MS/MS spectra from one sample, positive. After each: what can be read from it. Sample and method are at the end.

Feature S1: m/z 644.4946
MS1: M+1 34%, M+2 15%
87.0447 9 C4H7O2+
89.0604 98 C4H9O2+
97.0045 7
97.0077 22
107.0707 13 C4H11O3+
127.0514 6
133.0863 100 C6H13O3+
144.1404 6
149.1176 14 C7H17O3+
156.1534 7
169.1779 7
177.1125 37 C8H17O4+
220.1790 7
306.1492 7
322.2901 7
328.2991 7
410.1718 7
410.8975 7
Annotation: Tentatively CCCCCCCCCCCCOCCOCCOCCOCCOCCOCCOCCOCCOCCOCCO or a related isomer (C32H66O11, [M+NH4]+). Likely class: Organooxygen compounds. (p = 0.60). Observed at 1.8 min. Collision energy 27.5.
Candidates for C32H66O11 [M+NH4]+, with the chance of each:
- CCCCCCCCCCCCOCCOCCOCCOCCOCCOCCOCCOCCOCCOCCO 60%
- not listed 40%

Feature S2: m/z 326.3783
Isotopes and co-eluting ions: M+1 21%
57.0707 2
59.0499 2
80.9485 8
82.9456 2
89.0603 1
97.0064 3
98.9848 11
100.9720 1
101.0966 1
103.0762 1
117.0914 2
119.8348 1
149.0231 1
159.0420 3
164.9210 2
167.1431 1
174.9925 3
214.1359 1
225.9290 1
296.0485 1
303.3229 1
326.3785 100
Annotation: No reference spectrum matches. No confident formula. Fragments with one fitting formula: 117.0914 C6H13O2+, 103.0762 C5H11O2+, 101.0966 C6H13O+, 89.0603 C4H9O2+, 59.0499 C3H7O+, 57.0707 C4H9+. Observed at 1.9 min. Collision energy 27.5.

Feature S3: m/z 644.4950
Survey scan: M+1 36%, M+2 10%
57.0708 2
69.0707 3
71.0862 2
87.0446 7 C4H7O2+
87.0811 3
89.0604 100 C4H9O2+
97.0068 5
107.0706 8 C4H11O3+
121.1227 3
131.0707 4 C6H11O3+
133.0862 98 C6H13O3+
149.1175 17 C7H17O3+
175.0969 3
177.1125 26 C8H17O4+
221.1383 2
239.1504 2
459.2802 4 C20H43O11+
Annotation: C32H70NO11+; most likely C32H66O11 as [M+NH4]+. No structure assigned. (p = 0.87). Observed at 1.9 min. Collision energy 27.5.
Candidates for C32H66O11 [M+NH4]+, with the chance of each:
- CCCCCCCCCCCCOCCOCCOCCOCCOCCOCCOCCOCCOCCOCCO 37%
- CC(C)CC(C)CC(CC(C)C)OCCOCCOCCOCCOCCOCCOCCOCCOCCOCCO 6%
- CCCCCCCCCCC(C)OCCOCCOCCOCCOCCOCCOCCOCCOCCOCCO (in silico) 4%
- not listed 53%

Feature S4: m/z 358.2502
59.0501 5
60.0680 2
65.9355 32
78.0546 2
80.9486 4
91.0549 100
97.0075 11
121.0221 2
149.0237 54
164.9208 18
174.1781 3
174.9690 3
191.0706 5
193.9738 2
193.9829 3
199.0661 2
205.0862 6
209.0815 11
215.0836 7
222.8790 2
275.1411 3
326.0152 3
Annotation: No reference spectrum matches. No confident formula. Fragments with one fitting formula: 91.0549 C7H7+, 59.0501 C3H7O+. The spectrum may be mixed. Observed at 2.0 min. Collision energy 27.5.

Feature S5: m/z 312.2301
57.0707 4
59.0500 6 C3H7O+
63.0856 4
73.0292 6
80.9486 17
97.0081 11
98.9848 100 H4O4P+
103.8865 3
155.0471 39 C4H12O4P+
159.0422 30
172.2063 8 C11H26N+
189.1134 4
211.1100 16 C8H20O4P+
211.1333 10
215.1044 7
267.1724 8 C12H28O4P+ (loss of C2H7N)
269.9933 4
290.8976 4
Annotation: Best ion formula, uncertain: C14H35NO4P+. (p = 0.72) The spectrum may be mixed. Observed at 1.9 min. Collision energy 27.5.
Candidates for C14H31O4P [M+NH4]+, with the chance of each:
- dibutyl hexyl phosphate, CCCCCCOP(=O)(OCCCC)OCCCC 11%
- butyl ethyl octyl phosphate, CCCCCCCCOP(=O)(OCC)OCCCC 4%
- not listed 85%

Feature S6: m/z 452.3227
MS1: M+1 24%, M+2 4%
57.0707 10 C4H9+ (piece *CCCC)
73.0657 5 C4H9O+ (piece *OCCCC)
80.9486 14
82.9457 5
89.0604 67 C4H9O2+
97.0070 19
101.0966 5 C6H13O+ (piece *CCOCCCC)
107.0709 18 C4H11O3+
133.0864 29 C6H13O3+
145.1227 75 C8H17O2+ (piece *CCOCCOCCCC)
149.0238 6 C8H5O3+
149.1177 10 C7H17O3+
155.0707 78 C8H11O3+
157.0864 17 C8H13O3+
163.1332 100 C8H19O3+ (piece *OCCOCCOCCCC)
173.0815 9 C8H13O4+
195.1228 5 C8H19O5+
217.1074 32 C10H17O5+
239.1494 16 C10H23O6+
255.1593 14
261.1342 7
317.1970 35
Annotation: Likely Bis[2-(2-butoxyethoxy)ethyl] hexandioate, CCCCOCCOCCOC(=O)CCCCC(=O)OCCOCCOCCCC (C22H42O8, [M+NH4]+). (p = 0.71). Observed at 1.9 min. Collision energy 27.5.
Candidates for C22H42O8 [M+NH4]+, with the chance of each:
- Bis[2-(2-butoxyethoxy)ethyl] hexandioate, CCCCOCCOCCOC(=O)CCCCC(=O)OCCOCCOCCCC 71%
- not listed 29%

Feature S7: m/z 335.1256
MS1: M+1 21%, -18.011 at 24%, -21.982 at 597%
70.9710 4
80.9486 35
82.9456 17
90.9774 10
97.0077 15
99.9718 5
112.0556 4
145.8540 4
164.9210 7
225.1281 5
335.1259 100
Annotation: The ion is C19H20NaO4+. This ion alone may not settle the call. Observed at 1.9 min. Collision energy 27.5.

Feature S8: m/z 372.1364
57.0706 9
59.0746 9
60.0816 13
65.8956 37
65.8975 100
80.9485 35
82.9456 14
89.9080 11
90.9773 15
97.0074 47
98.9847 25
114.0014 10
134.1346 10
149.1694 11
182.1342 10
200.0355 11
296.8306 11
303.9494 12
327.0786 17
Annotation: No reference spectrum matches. No confident formula. Fragments with one fitting formula: 60.0816 C3H10N+, 57.0706 C4H9+. The spectrum may be mixed. Observed at 1.9 min. Collision energy 27.5.

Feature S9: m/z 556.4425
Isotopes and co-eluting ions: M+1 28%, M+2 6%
57.0707 6 C4H9+
68.9153 4
80.9485 8
85.1018 4
89.0604 88 C4H9O2+
97.0088 10
107.0708 5 C4H11O3+
133.0863 100 C6H13O3+
140.9124 4
144.0567 4
149.1176 16 C7H17O3+
177.1125 27 C8H17O4+
197.0979 4
198.0114 4
277.2664 4
294.8776 4
302.8094 4
371.2279 12 C16H35O9+
410.7864 4
Annotation: Tentatively Octaethylene glycol monododecyl ether, CCCCCCCCCCCCOCCOCCOCCOCCOCCOCCOCCOCCO or a related isomer (C28H58O9, [M+NH4]+). Likely class: Organooxygen compounds. (p = 0.69). Observed at 1.9 min. Collision energy 27.5.
Candidates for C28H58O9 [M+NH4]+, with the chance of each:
- Octaethylene glycol monododecyl ether, CCCCCCCCCCCCOCCOCCOCCOCCOCCOCCOCCOCCO 69%
- not listed 31%

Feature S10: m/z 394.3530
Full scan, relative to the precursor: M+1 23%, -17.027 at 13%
65.9897 9
71.0864 11 C5H11+
80.9485 87
82.9456 21
89.0604 66
107.0709 17 C4H11O3+
133.0864 65
149.1172 13 C7H17O3+
150.9025 11
151.0964 10 C6H15O4+
156.9486 10
163.0966 10 C7H15O4+
164.9208 15
177.1129 11
195.1230 100 C8H19O5+
199.8352 9
293.8263 10
308.8163 11
Annotation: C21H48NO5+; most likely C21H44O5 as [M+NH4]+. No structure assigned. (p = 0.89). Observed at 1.8 min. Collision energy 27.5.
Candidates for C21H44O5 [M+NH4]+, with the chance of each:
- 2-[2-[2-(2-tridecoxyethoxy)ethoxy]ethoxy]ethanol, CCCCCCCCCCCCCOCCOCCOCCOCCO 23%
- CCCCCCCCCCCC(C)OCCOCCOCCOCCO (in silico) 4%
- not listed 73%

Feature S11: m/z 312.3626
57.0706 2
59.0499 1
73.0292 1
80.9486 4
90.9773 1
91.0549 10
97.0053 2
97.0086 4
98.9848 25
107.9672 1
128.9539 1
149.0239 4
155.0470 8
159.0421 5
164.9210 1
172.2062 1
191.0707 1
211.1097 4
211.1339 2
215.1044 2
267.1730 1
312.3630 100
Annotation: Best ion formula, uncertain: C21H46N+. The call may need more than this one scan. The spectrum may be mixed. Observed at 1.9 min. Collision energy 27.5.

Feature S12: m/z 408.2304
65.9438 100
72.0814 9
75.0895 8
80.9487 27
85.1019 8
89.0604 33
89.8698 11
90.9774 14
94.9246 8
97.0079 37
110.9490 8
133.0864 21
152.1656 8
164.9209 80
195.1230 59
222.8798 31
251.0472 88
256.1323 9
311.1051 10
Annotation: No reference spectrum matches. No confident formula. Fragments with one fitting formula: 133.0864 C6H13O3+, 89.0604 C4H9O2+, 85.1019 C6H13+, 72.0814 C4H10N+. The spectrum may be mixed. Observed at 1.9 min. Collision energy 27.5.

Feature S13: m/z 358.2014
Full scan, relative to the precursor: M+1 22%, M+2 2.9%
63.0411 2
83.9196 2
91.0549 100 C7H7+
97.0062 5
97.0092 5
149.0236 62 C8H5O3+
168.9346 3
191.0706 5 C11H11O3+
197.9572 3
199.1076 3
205.0869 4 C12H13O3+
209.0813 4 C11H13O4+
215.0835 6
217.2111 3
246.9839 2
292.1308 2
295.1541 2
354.2233 3
355.1987 3
Annotation: Best ion formula, uncertain: C21H28NO4+. This scan alone may not settle the call. (p = 0.82). Observed at 1.9 min. Collision energy 27.5.

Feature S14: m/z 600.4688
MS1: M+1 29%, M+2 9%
69.0705 5 C5H9+
80.9486 4
87.0447 4 C4H7O2+
89.0603 100 C4H9O2+
97.0066 11
97.0094 4
131.0707 5 C6H11O3+
133.0863 92 C6H13O3+
149.1176 18 C7H17O3+
164.9212 5
177.1126 24 C8H17O4+
221.1387 6 C10H21O5+
225.2707 4
309.9884 5
400.2094 4
415.2546 8 C18H39O10+
416.7525 4
425.3782 5
471.3403 5
Annotation: Likely Polidocanol, CCCCCCCCCCCCOCCOCCOCCOCCOCCOCCOCCOCCOCCO or a close isomer (C30H62O10, [M+NH4]+). (p = 0.83). Observed at 1.9 min. Collision energy 27.5.
Candidates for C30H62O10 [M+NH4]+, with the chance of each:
- Polidocanol, CCCCCCCCCCCCOCCOCCOCCOCCOCCOCCOCCOCCOCCO 83%
- not listed 17%

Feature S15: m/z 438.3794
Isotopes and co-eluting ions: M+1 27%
57.0707 8 C4H9+
71.0863 10 C5H11+
80.9485 18
89.0604 87
90.9773 9
97.0073 18
103.0395 43 C4H7O3+
107.0705 10 C4H11O3+
121.0863 16 C5H13O3+
131.0705 19 C6H11O3+
133.0863 100
149.1175 8 C7H17O3+
151.0969 16 C6H15O4+
163.0971 9 C7H15O4+
177.1129 11
195.1235 8 C8H19O5+
207.1230 27 C9H19O5+
235.1178 10
239.1495 41 C10H23O6+
253.1284 13
327.9067 8
424.0573 8
Annotation: Best ion formula, uncertain: C23H52NO6+. This scan alone may not settle the call. (p = 0.72). Observed at 2.0 min. Collision energy 27.5.
Candidates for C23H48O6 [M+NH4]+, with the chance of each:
- 2-[2-[2-[2-(2-tridecoxyethoxy)ethoxy]ethoxy]ethoxy]ethanol, CCCCCCCCCCCCCOCCOCCOCCOCCOCCO 25%
- CCCCCCCCC(CCCC)OCCOCCOCCOCCOCCO 3%
- CCCCCCCC(CCCCC)OCCOCCOCCOCCOCCO 3%
- not listed 69%

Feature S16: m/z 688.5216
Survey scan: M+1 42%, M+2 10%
58.8941 4
66.0484 51
66.0502 19
76.0121 6
84.1066 4
87.0448 8 C4H7O2+
89.0604 100 C4H9O2+
97.0074 21
107.0709 6 C4H11O3+
115.0513 6
133.0862 93 C6H13O3+
149.1176 18 C7H17O3+
153.0626 5
162.0707 5
164.1948 5
177.1123 35 C8H17O4+
185.2059 6
376.7352 5
431.0356 5
624.7651 5
Annotation: C34H74NO12+; most likely C34H70O12 as [M+NH4]+. No structure assigned. This scan alone may not settle the call. (p = 0.83). Observed at 1.8 min. Collision energy 27.5.
Candidates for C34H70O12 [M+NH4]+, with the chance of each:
- CCCCCCCCCCCCOCCOCCOCCOCCOCCOCCOCCOCCOCCOCCOCCO 29%
- CCCCCCCCCCC(C)OCCOCCOCCOCCOCCOCCOCCOCCOCCOCCOCCO (in silico) 3%
- not listed 68%

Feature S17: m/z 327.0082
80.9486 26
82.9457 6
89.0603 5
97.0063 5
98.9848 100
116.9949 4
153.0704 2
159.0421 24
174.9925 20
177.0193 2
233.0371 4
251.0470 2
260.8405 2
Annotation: Best ion formula, uncertain: C9H19Cl3O4P+. The spectrum may be mixed. Observed at 1.9 min. Collision energy 27.5.

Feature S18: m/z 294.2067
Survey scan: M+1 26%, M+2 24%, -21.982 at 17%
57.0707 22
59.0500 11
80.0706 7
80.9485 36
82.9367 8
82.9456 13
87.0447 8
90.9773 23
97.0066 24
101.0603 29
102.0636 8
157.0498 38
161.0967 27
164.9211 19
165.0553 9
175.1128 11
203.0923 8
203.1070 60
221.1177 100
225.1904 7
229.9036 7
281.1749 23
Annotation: The ion is C17H28NO3+. Some main peaks are unassigned, so the spectrum may be mixed. Observed at 1.8 min. Collision energy 27.5.

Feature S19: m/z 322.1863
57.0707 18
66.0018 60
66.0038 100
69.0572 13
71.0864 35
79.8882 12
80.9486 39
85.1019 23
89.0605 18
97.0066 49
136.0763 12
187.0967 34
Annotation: Best ion formula, uncertain: C14H28NO7+. The call may need more than this one scan. Some main peaks are unassigned, so the spectrum may be mixed. The spectrum may be mixed. Observed at 1.9 min. Collision energy 27.5.

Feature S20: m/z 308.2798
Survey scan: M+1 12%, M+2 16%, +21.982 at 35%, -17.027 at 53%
54.9026 12
57.0708 38 C4H9+
59.0500 12 C3H7O+
71.0863 37 C5H11+
80.9486 61
82.9455 25
85.1017 30 C6H13+
89.0604 82
97.0077 39
101.0602 59 C5H9O2+
107.0707 18 C4H11O3+
133.0863 14
149.1174 15 C7H17O3+
151.0968 100 C6H15O4+
164.9207 79
166.9161 15
183.8964 11
201.1111 12
222.1576 11
222.8798 22
251.2056 12
256.0359 12
Annotation: C16H38NO4+; most likely C16H34O4 as [M+NH4]+. No structure assigned. Likely class: Organooxygen compounds. (p = 0.81). Observed at 1.8 min. Collision energy 27.5.
Candidates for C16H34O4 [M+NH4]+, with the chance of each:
- 2-[2-(2-decoxyethoxy)ethoxy]ethanol, CCCCCCCCCCOCCOCCOCCO 30%
- 2-[2-(2-decan-2-yloxyethoxy)ethoxy]ethanol, CCCCCCCCC(C)OCCOCCOCCO 17%
- 2-[2-(2-decan-3-yloxyethoxy)ethoxy]ethanol, CCCCCCCC(CC)OCCOCCOCCO 3%
- not listed 50%

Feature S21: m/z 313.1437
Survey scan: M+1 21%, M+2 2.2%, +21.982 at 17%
59.0500 3
91.0549 100 C7H7+
149.0236 32 C8H5O3+
191.0706 4 C11H11O3+
209.0811 5 C11H13O4+
Annotation: Likely Benzyl butyl phthalate, CCCCOC(=O)c1ccccc1C(=O)OCc1ccccc1 or a close isomer (C19H20O4, [M+H]+). (p = 0.83). Observed at 1.9 min. Collision energy 27.5.
Candidates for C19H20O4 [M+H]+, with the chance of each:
- Benzyl butyl phthalate, CCCCOC(=O)c1ccccc1C(=O)OCc1ccccc1 83%
- not listed 17%

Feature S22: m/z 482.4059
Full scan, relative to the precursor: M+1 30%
55.9544 7
80.9484 10
82.9456 11
87.0446 8 C4H7O2+
89.0603 100
90.9771 13
97.0061 16
97.0089 10
103.0396 35 C4H7O3+
107.0709 11 C4H11O3+
131.0707 12 C6H11O3+
133.0863 94
149.1177 13 C7H17O3+
163.0963 8 C7H15O4+
164.9212 11
175.0972 10 C8H15O4+
177.1128 31
213.8622 9
220.9349 20
283.1759 18 C12H27O7+
297.1548 16
306.8521 17
Annotation: Best ion formula, uncertain: C25H56NO7+. (p = 0.56). Observed at 1.9 min. Collision energy 27.5.
Candidates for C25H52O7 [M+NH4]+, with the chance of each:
- CCCCCCCCCCCCCOCCOCCOCCOCCOCCOCCO 26%
- CCCCCCCCCCCC(C)OCCOCCOCCOCCOCCOCCO (in silico) 3%
- not listed 71%

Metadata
Species: Homo sapiens
Instrument: Thermo Q Exactive Orbitrap
Extract: hexane phase
Method: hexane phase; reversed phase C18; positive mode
Strain: TERT-hWA
Treatment: adipogenic differentiation cocktail
Material: Adipocyte spheroids
Time: day 12
Study: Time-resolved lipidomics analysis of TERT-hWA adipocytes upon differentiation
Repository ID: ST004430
